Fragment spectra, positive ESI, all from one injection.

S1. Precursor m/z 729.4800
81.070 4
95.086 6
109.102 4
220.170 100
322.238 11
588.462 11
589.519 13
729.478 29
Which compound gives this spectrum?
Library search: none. Formula candidates: C40H65N4O8+, score 0.09. Neutral losses: C2H8NO4P to 588.462. Small ions: 95.086 C7H11+. Elutes at 1005 s.

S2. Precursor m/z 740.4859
81.070 10 C6H9+
95.085 16 C7H11+
109.101 11 C8H13+
121.101 15 C9H13+
135.117 13 C10H15+
165.127 10 C11H17O+
191.144 11 C13H19O+
280.264 11 C18H34NO+
289.216 92 C19H29O2+
332.260 12
345.243 45 C22H33O3+
599.466 53 C38H63O5+
603.534 29 C39H71O4+
740.485 100 C40H71NO9P+ precursor
Annotation?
Tentative composition C40H71NO9P+. Elutes at 1024 s.

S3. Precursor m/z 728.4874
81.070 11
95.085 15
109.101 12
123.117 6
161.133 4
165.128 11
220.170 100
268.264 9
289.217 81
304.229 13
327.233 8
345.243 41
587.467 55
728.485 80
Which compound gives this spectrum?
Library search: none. No formula scored well. Neutral losses: C2H8NO4P to 587.467. Small ions: 165.128 C11H17O+, 123.117 C9H15+, 109.101 C8H13+, 95.085 C7H11+, 81.070 C6H9+. Elutes at 1023 s.

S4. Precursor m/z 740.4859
95.086 14 C7H11+
121.101 9 C9H13+
135.117 9 C10H15+
165.127 15 C11H17O+
191.143 11 C13H19O+
237.221 9 C16H29O+
261.220 10 C18H29O+
280.264 12 C18H34NO+
289.216 97 C19H29O2+
311.258 9 C19H35O3+
345.242 46 C22H33O3+
599.466 61 C38H63O5+
603.534 17 C39H71O4+
740.485 100 C40H71NO9P+ precursor
What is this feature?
Tentative composition C40H71NO9P+. Elutes at 1009 s.

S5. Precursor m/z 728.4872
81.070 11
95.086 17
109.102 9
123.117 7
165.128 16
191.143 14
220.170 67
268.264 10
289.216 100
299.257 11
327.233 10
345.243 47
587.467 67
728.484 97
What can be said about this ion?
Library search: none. Formula candidates: C46H66NO6+, score 0.09. Neutral losses: C2H8NO4P to 587.467. Small ions: 165.128 C11H17O+, 123.117 C9H15+, 109.102 C8H13+, 95.086 C7H11+, 81.070 C6H9+. Elutes at 1024 s.

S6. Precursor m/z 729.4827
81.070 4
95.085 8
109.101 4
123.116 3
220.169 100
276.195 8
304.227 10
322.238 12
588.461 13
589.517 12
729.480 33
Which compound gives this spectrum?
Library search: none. No formula scored well. Neutral losses: C2H8NO4P to 588.461. Small ions: 95.085 C7H11+. Elutes at 1006 s.

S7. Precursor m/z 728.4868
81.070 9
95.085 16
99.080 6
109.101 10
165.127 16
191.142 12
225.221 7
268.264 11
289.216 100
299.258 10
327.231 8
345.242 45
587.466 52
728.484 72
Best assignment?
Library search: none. Formula candidates: C39H71NO9P+, score 0.62. The first would be C39H70NO9P as [M+H]+. If C39H71NO9P+: peaks explained: 587.466 C37H63O5+, 345.242 C22H33O3+, 327.231 C22H31O2+, 299.258 C18H35O3+, 289.216 C19H29O2+, 268.264 C17H34NO+, 225.221 C15H29O+, 191.142 C13H19O+, 165.127 C11H17O+, 109.101 C8H13+, 99.080 C6H11O+, 95.085 C7H11+, 81.070 C6H9+. Neutral losses: C2H8NO4P to 587.466. Elutes at 1036 s.

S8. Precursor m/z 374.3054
91.054 15 C7H7+
119.049 13 C8H7O+
136.075 100 C8H10NO+
137.079 7
374.305 19 C24H40NO2+ precursor
Best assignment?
Likely formula C24H39NO2 ([M+H]+, ion C24H40NO2+). Estimated probability 0.85. Elutes at 1008 s.
Candidates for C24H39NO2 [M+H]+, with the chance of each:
  N-[(E)-2-(4-hydroxyphenyl)ethenyl]hexadecanamide, CCCCCCCCCCCCCCCC(=O)NC=Cc1ccc(O)cc1, p=0.32
  something else, p=0.68

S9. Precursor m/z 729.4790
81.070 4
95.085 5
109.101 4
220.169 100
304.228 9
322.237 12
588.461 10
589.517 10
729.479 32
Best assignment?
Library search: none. Formula candidates: C36H71N2NaO9P+, score 0.12. Neutral losses: C2H8NO4P to 588.461. Elutes at 1008 s.

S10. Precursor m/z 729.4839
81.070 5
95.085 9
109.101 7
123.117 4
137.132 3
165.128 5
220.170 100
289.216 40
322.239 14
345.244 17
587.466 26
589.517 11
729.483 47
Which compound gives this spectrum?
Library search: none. No formula scored well. Small ions: 165.128 C11H17O+, 109.101 C8H13+, 95.085 C7H11+. Elutes at 1021 s.

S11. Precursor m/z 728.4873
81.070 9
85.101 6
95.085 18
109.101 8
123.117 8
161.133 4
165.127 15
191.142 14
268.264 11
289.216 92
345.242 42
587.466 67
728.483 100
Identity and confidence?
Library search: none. Formula candidates: C39H71NO9P+, score 0.27. Neutral losses: C2H8NO4P to 587.466. Small ions: 165.127 C11H17O+, 123.117 C9H15+, 109.101 C8H13+, 95.085 C7H11+, 85.101 C6H13+. Elutes at 1032 s.

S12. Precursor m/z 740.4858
81.070 14 C6H9+
95.086 16 C7H11+
109.101 11 C8H13+
121.102 13 C9H13+
135.117 10 C10H15+
165.128 14 C11H17O+
191.143 14 C13H19O+
261.221 12 C18H29O+
289.217 100 C19H29O2+
311.259 12
345.243 44 C22H33O3+
599.468 43 C38H63O5+
603.535 18 C39H71O4+
740.486 70 C40H71NO9P+ precursor
Identity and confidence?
Tentative composition C40H71NO9P+. Estimated probability 0.61. Elutes at 1022 s.

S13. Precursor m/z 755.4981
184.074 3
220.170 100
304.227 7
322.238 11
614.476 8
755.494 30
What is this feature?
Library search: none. Formula candidates: C40H72N2O9P+, score 0.10. Elutes at 1028 s.

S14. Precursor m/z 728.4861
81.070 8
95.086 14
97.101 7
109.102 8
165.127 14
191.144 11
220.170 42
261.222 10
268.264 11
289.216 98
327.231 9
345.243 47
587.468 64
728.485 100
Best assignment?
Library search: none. No formula scored well. Small ions: 165.127 C11H17O+, 97.101 C7H13+, 95.086 C7H11+, 81.070 C6H9+. Elutes at 1025 s.

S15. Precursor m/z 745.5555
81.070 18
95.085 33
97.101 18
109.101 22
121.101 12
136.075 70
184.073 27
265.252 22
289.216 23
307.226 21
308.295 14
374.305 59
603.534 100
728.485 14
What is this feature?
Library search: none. No formula scored well. Small ions: 136.075 C8H10NO+, 121.101 C9H13+, 109.101 C8H13+, 97.101 C7H13+, 95.085 C7H11+, 81.070 C6H9+. Commonly read as 136.075 (tyrosine immonium), though other structures fit. Elutes at 1010 s.

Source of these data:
Organism or sample type: Alteromonas
Mass spectrometer: impact II
Preparation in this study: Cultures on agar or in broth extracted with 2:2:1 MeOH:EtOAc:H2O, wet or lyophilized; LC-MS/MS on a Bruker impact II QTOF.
Extract: Lyophilized
Medium: agar
Strain: Cnat-2-8
Study: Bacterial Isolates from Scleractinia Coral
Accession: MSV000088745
